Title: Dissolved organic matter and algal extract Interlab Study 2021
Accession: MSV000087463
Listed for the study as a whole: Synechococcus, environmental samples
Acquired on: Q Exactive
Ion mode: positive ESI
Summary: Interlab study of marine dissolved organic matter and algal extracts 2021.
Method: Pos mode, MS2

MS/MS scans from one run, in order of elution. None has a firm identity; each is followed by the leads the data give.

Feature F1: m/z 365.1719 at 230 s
**S, > 30 %** 365.1744 [C18H25N2O6+ precursor]
**M, 5–30 %** 70.0665 [C4H8N+], 72.0822 [C4H10N+], 86.0980 [C5H12N+], 120.0820 [C8H10N+], 124.0769 [C7H10NO+], 136.0769 [C8H10NO+], 277.1213 [C14H17N2O4+ loss of C4H8O2], 315.1368 [C17H19N2O4+ loss of CH6O2], 319.1287, 332.1888, 333.1106, 333.1475 [C17H21N2O5+ loss of CH4O], 333.1909, 347.1244, 347.1636 [C18H23N2O5+ loss of H2O], 348.1116, 348.1505
Identity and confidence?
Best ion formula, uncertain: C18H25N2O6+. This scan alone may not settle the call. (p = 0.80)

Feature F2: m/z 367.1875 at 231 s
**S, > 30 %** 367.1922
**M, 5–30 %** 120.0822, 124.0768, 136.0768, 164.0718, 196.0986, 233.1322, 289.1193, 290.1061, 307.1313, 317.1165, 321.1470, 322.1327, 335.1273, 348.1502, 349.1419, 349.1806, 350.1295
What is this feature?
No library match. No formula scored well. Mass differences fit C2H6O to 321.1470. Low-mass fragments fit 136.0768 C8H10NO+, 124.0768 C7H10NO+, 120.0822 C8H10N+. Possible markers: 136.0768 (tyrosine immonium), 120.0822 (phenylalanine immonium).

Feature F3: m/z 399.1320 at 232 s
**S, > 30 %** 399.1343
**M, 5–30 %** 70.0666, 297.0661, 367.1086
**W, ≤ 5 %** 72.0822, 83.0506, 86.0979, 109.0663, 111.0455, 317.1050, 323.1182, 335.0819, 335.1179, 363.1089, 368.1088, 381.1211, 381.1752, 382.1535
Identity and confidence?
Likely metal adduct ion. (p = 0.50)

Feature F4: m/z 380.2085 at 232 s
**S, > 30 %** 105.0712 [C8H9+], 380.2106 [C20H30NO6+ precursor]
**M, 5–30 %** 86.0979 [C5H12N+], 95.0869 [C7H11+], 109.1026 [C8H13+], 119.0869 [C9H11+], 120.0821 [C8H10N+], 138.0563 [C7H8NO2+], 145.1026, 229.1601 [C16H21O+], 246.1871 [C16H24NO+], 303.1368, 335.1248, 349.1433, 362.1299, 362.1672, 363.1200, 363.1581
Identity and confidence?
C20H30NO6+; most likely C20H29NO6 as [M+H]+. No structure assigned. (p = 0.81)

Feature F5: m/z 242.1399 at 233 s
**S, > 30 %** 122.0977 [C8H12N+], 182.1192 [C10H16NO2+ loss of C2H4O2], 242.1394 [C12H20NO4+ precursor]
**M, 5–30 %** 80.0509 [C5H6N+], 86.0979 [C5H12N+], 88.0407 [C3H6NO2+], 95.0869 [C7H11+], 130.0875 [C6H12NO2+], 150.0927 [C9H12NO+ loss of C3H8O3], 168.1035 [C9H14NO2+ loss of C3H6O2], 183.1228
**W, ≤ 5 %** 70.0666, 93.0713, 123.0818, 123.1011, 126.0562, 140.0719, 210.1137 [C11H16NO3+ loss of CH4O]
Identity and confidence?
Tentatively C=C(C)C1CNC(C(=O)OC)C1CC(=O)OC (C12H19NO4, [M+H]+). Class: Carboxylic acids and derivatives. (p = 0.62).
Structure candidates for C12H19NO4 [M+H]+, most likely first: C=C(C)C1CNC(C(=O)OC)C1CC(=O)OC: 0.62; something else: 0.38

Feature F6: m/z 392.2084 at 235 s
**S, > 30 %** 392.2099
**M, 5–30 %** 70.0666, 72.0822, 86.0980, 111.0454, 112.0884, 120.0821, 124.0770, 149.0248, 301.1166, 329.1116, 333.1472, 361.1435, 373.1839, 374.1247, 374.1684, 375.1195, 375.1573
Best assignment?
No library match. No formula scored well. Low-mass fragments fit 124.0770 C7H10NO+, 120.0821 C8H10N+, 112.0884 C5H10N3+, 111.0454 C6H7O2+. Possible markers: 120.0821 (phenylalanine immonium).

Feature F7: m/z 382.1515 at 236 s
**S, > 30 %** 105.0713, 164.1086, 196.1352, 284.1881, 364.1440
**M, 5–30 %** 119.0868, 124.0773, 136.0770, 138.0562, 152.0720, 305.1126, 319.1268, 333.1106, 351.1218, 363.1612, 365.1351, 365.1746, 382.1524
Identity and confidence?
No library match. No formula scored well. Low-mass fragments fit 164.1086 C10H14NO+, 152.0720 C8H10NO2+, 138.0562 C7H8NO2+, 136.0770 C8H10NO+, 124.0773 C7H10NO+, 119.0868 C9H11+, 105.0713 C8H9+.

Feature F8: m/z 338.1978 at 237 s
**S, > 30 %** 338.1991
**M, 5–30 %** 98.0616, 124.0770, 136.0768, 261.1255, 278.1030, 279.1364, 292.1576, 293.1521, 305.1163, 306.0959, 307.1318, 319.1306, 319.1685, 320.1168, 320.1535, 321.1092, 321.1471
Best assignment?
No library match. No formula scored well. Mass differences fit C2H6O to 292.1576. Low-mass fragments fit 136.0768 C8H10NO+, 124.0770 C7H10NO+. Possible markers: 136.0768 (tyrosine immonium).
